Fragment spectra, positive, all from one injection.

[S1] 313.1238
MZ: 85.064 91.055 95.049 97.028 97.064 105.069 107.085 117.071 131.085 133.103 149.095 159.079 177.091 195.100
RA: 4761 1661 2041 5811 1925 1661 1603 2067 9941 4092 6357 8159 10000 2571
annotation: [C5H9O+] [C7H7+] [C6H7O+] [C5H5O2+] [C6H9O+] [C8H9+] [C8H11+] [C9H9+] [C10H11+] - [C10H13O+] [C11H11O+] [C11H13O2+] [C11H15O3+]
ID: Ion formula probably C15H21O7+. This scan alone may not settle the call. (p = 0.75). RT = 179 s

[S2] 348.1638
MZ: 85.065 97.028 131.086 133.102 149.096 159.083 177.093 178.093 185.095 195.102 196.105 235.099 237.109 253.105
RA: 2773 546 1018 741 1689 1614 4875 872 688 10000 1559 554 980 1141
annotation: [C5H9O+] [C5H5O2+] [C10H11+] [C10H13+] [C10H13O+] - [C11H13O2+] - [C13H13O+] [C11H15O3+] - [C13H15O4+] [C13H17O4+] [C13H17O5+ (C2H9NO3 lost)]
ID: C15H26NO8+; most likely C15H22O8 as [M+NH4]+. No structure assigned. This scan alone may not settle the call. (p = 0.86). RT = 181 s

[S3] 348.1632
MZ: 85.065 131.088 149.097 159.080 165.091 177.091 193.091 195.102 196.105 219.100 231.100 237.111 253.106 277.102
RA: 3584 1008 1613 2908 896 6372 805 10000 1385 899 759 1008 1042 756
annotation: [C5H9O+] - [C10H13O+] [C11H11O+] [C10H13O2+] [C11H13O2+] - [C11H15O3+] - [C13H15O3+] [C14H15O3+] [C13H17O4+] [C13H17O5+ (C2H9NO3 lost)] -
ID: C15H26NO8+; most likely C15H22O8 as [M+NH4]+. No structure assigned. This scan alone may not settle the call. (p = 0.86). RT = 182 s

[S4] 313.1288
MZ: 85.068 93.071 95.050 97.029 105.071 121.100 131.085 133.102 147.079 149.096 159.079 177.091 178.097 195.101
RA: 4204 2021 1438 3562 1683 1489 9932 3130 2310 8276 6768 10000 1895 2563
annotation: - [C7H9+] [C6H7O+] [C5H5O2+] [C8H9+] [C9H13+] [C10H11+] [C10H13+] [C10H11O+] [C10H13O+] [C11H11O+] [C11H13O2+] - [C11H15O3+]
ID: C15H21O7+; most likely C15H20O7 as [M+H]+. No structure assigned. (p = 0.73). RT = 184 s

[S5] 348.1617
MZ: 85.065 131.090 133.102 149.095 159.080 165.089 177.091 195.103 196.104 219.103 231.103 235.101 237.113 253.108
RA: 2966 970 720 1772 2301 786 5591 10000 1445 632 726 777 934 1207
annotation: [C5H9O+] - [C10H13+] [C10H13O+] [C11H11O+] - [C11H13O2+] [C11H15O3+] - [C13H15O3+] [C14H15O3+] - [C13H17O4+] [C13H17O5+ (C2H9NO3 lost)]
ID: C15H26NO8+; most likely C15H22O8 as [M+NH4]+. No structure assigned. This scan alone may not settle the call. (p = 0.82). RT = 184 s

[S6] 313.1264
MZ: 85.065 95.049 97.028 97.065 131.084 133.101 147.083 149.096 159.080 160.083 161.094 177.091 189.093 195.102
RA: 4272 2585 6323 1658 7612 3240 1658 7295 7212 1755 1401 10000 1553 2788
annotation: [C5H9O+] [C6H7O+] [C5H5O2+] [C6H9O+] [C10H11+] [C10H13+] - [C10H13O+] [C11H11O+] - [C11H13O+] [C11H13O2+] [C12H13O2+] [C11H15O3+]
ID: C15H21O7+; most likely C15H20O7 as [M+H]+. No structure assigned. (p = 0.73). RT = 184 s

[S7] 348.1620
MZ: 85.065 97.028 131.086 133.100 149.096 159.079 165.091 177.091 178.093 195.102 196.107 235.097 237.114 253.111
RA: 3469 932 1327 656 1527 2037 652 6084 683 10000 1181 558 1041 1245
annotation: [C5H9O+] [C5H5O2+] [C10H11+] [C10H13+] [C10H13O+] [C11H11O+] [C10H13O2+] [C11H13O2+] - [C11H15O3+] - [C13H15O4+] [C13H17O4+] -
ID: C15H26NO8+; most likely C15H22O8 as [M+NH4]+. No structure assigned. This scan alone may not settle the call. (p = 0.82). RT = 185 s

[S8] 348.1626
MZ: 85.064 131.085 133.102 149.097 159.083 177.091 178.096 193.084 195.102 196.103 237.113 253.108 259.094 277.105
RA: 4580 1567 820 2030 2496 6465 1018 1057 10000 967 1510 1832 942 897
annotation: [C5H9O+] [C10H11+] [C10H13+] [C10H13O+] - [C11H13O2+] - - [C11H15O3+] - [C13H17O4+] [C13H17O5+ (C2H9NO3 lost)] [C15H15O4+ (H11NO4 lost)] [C15H17O5+ (H9NO3 lost)]
ID: C15H26NO8+; most likely C15H22O8 as [M+NH4]+. No structure assigned. This scan alone may not settle the call. (p = 0.86). RT = 186 s

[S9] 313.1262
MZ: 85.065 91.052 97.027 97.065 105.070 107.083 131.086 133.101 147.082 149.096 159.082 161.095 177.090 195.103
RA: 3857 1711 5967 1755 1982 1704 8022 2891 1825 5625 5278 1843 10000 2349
annotation: [C5H9O+] - [C5H5O2+] [C6H9O+] [C8H9+] - [C10H11+] [C10H13+] [C10H11O+] [C10H13O+] [C11H11O+] [C11H13O+] [C11H13O2+] [C11H15O3+]
ID: Ion formula probably C15H21O7+. This scan alone may not settle the call. (p = 0.88). RT = 190 s

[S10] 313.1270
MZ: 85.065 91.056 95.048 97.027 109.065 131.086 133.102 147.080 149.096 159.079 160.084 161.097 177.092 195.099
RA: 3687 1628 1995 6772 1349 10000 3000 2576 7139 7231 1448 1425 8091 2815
annotation: [C5H9O+] [C7H7+] [C6H7O+] [C5H5O2+] [C7H9O+] [C10H11+] [C10H13+] [C10H11O+] [C10H13O+] [C11H11O+] - [C11H13O+] [C11H13O2+] -
ID: Ion formula probably C15H21O7+. This scan alone may not settle the call. (p = 0.90). RT = 191 s

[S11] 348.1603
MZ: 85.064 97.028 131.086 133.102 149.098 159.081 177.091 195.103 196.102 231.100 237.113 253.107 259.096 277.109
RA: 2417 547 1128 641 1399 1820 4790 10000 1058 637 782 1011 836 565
annotation: [C5H9O+] [C5H5O2+] [C10H11+] [C10H13+] [C10H13O+] [C11H11O+] [C11H13O2+] [C11H15O3+] - [C14H15O3+] [C13H17O4+] [C13H17O5+ (C2H9NO3 lost)] [C15H15O4+ (H11NO4 lost)] [C15H17O5+ (H9NO3 lost)]
ID: C15H26NO8+; most likely C15H22O8 as [M+NH4]+. No structure assigned. This scan alone may not settle the call. (p = 0.84). RT = 192 s

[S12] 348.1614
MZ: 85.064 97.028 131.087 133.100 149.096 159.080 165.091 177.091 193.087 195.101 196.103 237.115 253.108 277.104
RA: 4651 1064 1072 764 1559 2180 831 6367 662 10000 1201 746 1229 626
annotation: [C5H9O+] [C5H5O2+] [C10H11+] [C10H13+] [C10H13O+] [C11H11O+] [C10H13O2+] [C11H13O2+] - [C11H15O3+] - [C13H17O4+] [C13H17O5+ (C2H9NO3 lost)] [C15H17O5+ (H9NO3 lost)]
ID: C15H26NO8+; most likely C15H22O8 as [M+NH4]+. No structure assigned. This scan alone may not settle the call. (p = 0.85). RT = 193 s

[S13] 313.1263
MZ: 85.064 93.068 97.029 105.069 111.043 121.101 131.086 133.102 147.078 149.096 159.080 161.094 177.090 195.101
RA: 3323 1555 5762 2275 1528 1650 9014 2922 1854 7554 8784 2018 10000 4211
annotation: [C5H9O+] [C7H9+] [C5H5O2+] [C8H9+] [C6H7O2+] [C9H13+] [C10H11+] [C10H13+] - [C10H13O+] [C11H11O+] [C11H13O+] [C11H13O2+] [C11H15O3+]
ID: Ion formula probably C15H21O7+. This scan alone may not settle the call. (p = 0.88). RT = 193 s

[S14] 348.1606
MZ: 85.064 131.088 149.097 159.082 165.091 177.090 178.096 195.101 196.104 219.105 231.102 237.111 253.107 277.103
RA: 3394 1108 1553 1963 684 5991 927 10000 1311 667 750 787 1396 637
annotation: [C5H9O+] - [C10H13O+] - [C10H13O2+] [C11H13O2+] - [C11H15O3+] - - [C14H15O3+] [C13H17O4+] [C13H17O5+ (C2H9NO3 lost)] -
ID: C15H26NO8+; most likely C15H22O8 as [M+NH4]+. No structure assigned. This scan alone may not settle the call. (p = 0.74). RT = 198 s

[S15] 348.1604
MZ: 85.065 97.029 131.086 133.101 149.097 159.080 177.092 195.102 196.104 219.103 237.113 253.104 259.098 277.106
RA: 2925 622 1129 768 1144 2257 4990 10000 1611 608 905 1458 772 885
annotation: [C5H9O+] [C5H5O2+] [C10H11+] [C10H13+] [C10H13O+] [C11H11O+] [C11H13O2+] [C11H15O3+] - [C13H15O3+] [C13H17O4+] [C13H17O5+ (C2H9NO3 lost)] [C15H15O4+ (H11NO4 lost)] [C15H17O5+ (H9NO3 lost)]
ID: Ion formula probably C15H26NO8+. This scan alone may not settle the call. (p = 0.74). RT = 200 s

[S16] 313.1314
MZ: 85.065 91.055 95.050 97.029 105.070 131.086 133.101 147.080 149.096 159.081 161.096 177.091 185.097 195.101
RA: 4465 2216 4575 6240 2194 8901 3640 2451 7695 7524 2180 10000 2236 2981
annotation: [C5H9O+] [C7H7+] [C6H7O+] [C5H5O2+] [C8H9+] [C10H11+] [C10H13+] [C10H11O+] [C10H13O+] [C11H11O+] [C11H13O+] [C11H13O2+] [C13H13O+] [C11H15O3+]
ID: C15H21O7+; most likely C15H20O7 as [M+H]+. No structure assigned. (p = 0.74). RT = 237 s

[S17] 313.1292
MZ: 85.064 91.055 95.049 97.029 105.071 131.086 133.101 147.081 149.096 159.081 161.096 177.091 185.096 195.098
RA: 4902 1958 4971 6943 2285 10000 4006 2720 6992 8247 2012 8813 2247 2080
annotation: [C5H9O+] [C7H7+] [C6H7O+] [C5H5O2+] [C8H9+] [C10H11+] [C10H13+] [C10H11O+] [C10H13O+] [C11H11O+] [C11H13O+] [C11H13O2+] [C13H13O+] -
ID: C15H21O7+; most likely C15H20O7 as [M+H]+. No structure assigned. (p = 0.74). RT = 241 s

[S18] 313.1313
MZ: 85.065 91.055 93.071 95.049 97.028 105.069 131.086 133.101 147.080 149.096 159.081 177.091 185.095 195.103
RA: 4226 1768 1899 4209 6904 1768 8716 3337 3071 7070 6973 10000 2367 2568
annotation: [C5H9O+] [C7H7+] [C7H9+] [C6H7O+] [C5H5O2+] [C8H9+] [C10H11+] [C10H13+] [C10H11O+] [C10H13O+] [C11H11O+] [C11H13O2+] [C13H13O+] [C11H15O3+]
ID: C15H21O7+; most likely C15H20O7 as [M+H]+. No structure assigned. (p = 0.74). RT = 242 s

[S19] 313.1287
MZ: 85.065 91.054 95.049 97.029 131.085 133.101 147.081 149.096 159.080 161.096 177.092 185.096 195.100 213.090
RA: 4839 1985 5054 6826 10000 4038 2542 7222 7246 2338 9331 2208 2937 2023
annotation: [C5H9O+] [C7H7+] [C6H7O+] [C5H5O2+] [C10H11+] [C10H13+] [C10H11O+] [C10H13O+] [C11H11O+] [C11H13O+] [C11H13O2+] [C13H13O+] [C11H15O3+] [C14H13O2+]
ID: C15H21O7+; most likely C15H20O7 as [M+H]+. No structure assigned. (p = 0.74). RT = 243 s

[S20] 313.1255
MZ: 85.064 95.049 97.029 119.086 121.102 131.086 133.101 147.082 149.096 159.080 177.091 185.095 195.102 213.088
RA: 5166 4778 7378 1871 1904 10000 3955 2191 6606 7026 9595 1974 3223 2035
annotation: [C5H9O+] [C6H7O+] [C5H5O2+] [C9H11+] [C9H13+] [C10H11+] [C10H13+] [C10H11O+] [C10H13O+] [C11H11O+] [C11H13O2+] [C13H13O+] [C11H15O3+] [C14H13O2+]
ID: Composition C15H21O7+; not identified further. This scan alone may not settle the call. (p = 0.90). RT = 244 s

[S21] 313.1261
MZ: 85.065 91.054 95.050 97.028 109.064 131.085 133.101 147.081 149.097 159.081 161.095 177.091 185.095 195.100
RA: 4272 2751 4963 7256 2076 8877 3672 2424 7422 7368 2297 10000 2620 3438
annotation: [C5H9O+] [C7H7+] [C6H7O+] [C5H5O2+] [C7H9O+] [C10H11+] [C10H13+] [C10H11O+] [C10H13O+] [C11H11O+] [C11H13O+] [C11H13O2+] [C13H13O+] [C11H15O3+]
ID: Ion formula probably C15H21O7+. This scan alone may not settle the call. (p = 0.90). RT = 245 s

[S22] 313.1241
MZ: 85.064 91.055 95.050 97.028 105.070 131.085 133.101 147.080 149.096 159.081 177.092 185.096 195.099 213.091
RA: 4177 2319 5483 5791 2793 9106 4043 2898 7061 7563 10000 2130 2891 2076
annotation: [C5H9O+] [C7H7+] [C6H7O+] [C5H5O2+] [C8H9+] [C10H11+] [C10H13+] [C10H11O+] [C10H13O+] [C11H11O+] [C11H13O2+] [C13H13O+] [C11H15O3+] [C14H13O2+]
ID: Ion formula probably C15H21O7+. This scan alone may not settle the call. (p = 0.84). RT = 246 s

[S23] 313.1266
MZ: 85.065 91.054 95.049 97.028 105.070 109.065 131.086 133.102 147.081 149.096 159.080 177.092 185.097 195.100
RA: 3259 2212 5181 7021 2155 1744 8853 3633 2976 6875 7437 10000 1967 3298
annotation: [C5H9O+] [C7H7+] [C6H7O+] [C5H5O2+] [C8H9+] [C7H9O+] [C10H11+] [C10H13+] [C10H11O+] [C10H13O+] [C11H11O+] [C11H13O2+] [C13H13O+] [C11H15O3+]
ID: Ion formula probably C15H21O7+. This scan alone may not settle the call. (p = 0.89). RT = 246 s

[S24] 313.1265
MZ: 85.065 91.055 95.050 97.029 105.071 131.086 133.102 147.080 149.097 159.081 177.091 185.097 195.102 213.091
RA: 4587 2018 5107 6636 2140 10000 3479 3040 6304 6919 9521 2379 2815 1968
annotation: [C5H9O+] [C7H7+] [C6H7O+] [C5H5O2+] [C8H9+] [C10H11+] [C10H13+] [C10H11O+] [C10H13O+] [C11H11O+] [C11H13O2+] [C13H13O+] [C11H15O3+] [C14H13O2+]
ID: C15H21O7+; most likely C15H20O7 as [M+H]+. No structure assigned. (p = 0.74). RT = 249 s

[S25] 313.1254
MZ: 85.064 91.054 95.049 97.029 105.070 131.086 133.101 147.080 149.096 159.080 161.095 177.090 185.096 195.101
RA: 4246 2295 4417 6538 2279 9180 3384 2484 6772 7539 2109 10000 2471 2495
annotation: [C5H9O+] [C7H7+] [C6H7O+] [C5H5O2+] [C8H9+] [C10H11+] [C10H13+] [C10H11O+] [C10H13O+] [C11H11O+] [C11H13O+] [C11H13O2+] [C13H13O+] [C11H15O3+]
ID: Ion formula probably C15H21O7+. This scan alone may not settle the call. (p = 0.90). RT = 250 s

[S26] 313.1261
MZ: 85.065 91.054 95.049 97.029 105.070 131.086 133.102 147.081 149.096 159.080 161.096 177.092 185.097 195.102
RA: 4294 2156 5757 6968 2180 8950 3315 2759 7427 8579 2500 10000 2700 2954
annotation: [C5H9O+] [C7H7+] [C6H7O+] [C5H5O2+] [C8H9+] [C10H11+] [C10H13+] [C10H11O+] [C10H13O+] [C11H11O+] [C11H13O+] [C11H13O2+] [C13H13O+] [C11H15O3+]
ID: Ion formula probably C15H21O7+. This scan alone may not settle the call. (p = 0.89). RT = 253 s

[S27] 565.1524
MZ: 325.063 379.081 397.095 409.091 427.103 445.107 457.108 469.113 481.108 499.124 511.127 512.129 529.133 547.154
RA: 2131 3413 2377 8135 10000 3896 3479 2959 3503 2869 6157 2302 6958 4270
annotation: [C7H17O14+] - - - - - [C23H21O10+] [C24H21O10+ (C2H8O4 lost)] [C25H21O10+ (CH8O4 lost)] [C25H23O11+ (CH6O3 lost)] [C26H23O11+ (3 H2O lost)] - [C26H25O12+ (2 H2O lost)] -
ID: C26H29O14+; most likely C26H28O14 as [M+H]+. No structure assigned. Class: Flavonoids. This scan alone may not settle the call. (p = 0.91). RT = 302 s

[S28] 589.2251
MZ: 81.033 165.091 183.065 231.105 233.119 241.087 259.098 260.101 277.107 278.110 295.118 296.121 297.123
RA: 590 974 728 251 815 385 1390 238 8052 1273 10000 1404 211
annotation: [C5H5O+] [C10H13O2+] [C9H11O4+] - [C14H17O3+] - [C15H15O4+] - [C15H17O5+] - [C15H19O6+] - -
ID: Ion formula probably C30H37O12+. (p = 0.52). RT = 409 s

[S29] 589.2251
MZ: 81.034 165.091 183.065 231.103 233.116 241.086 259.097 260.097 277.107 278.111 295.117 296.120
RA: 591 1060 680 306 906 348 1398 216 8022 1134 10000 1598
annotation: [C5H5O+] [C10H13O2+] [C9H11O4+] - [C14H17O3+] - [C15H15O4+] - [C15H17O5+] - [C15H19O6+] -
ID: Ion formula probably C30H37O12+. (p = 0.52). RT = 410 s

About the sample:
Organism or sample type: Eremophila saligna
Instrument: micrOTOF-Q II
Run details: setting: eremean; phylogenetic clade: ag; material: leaf extract
Data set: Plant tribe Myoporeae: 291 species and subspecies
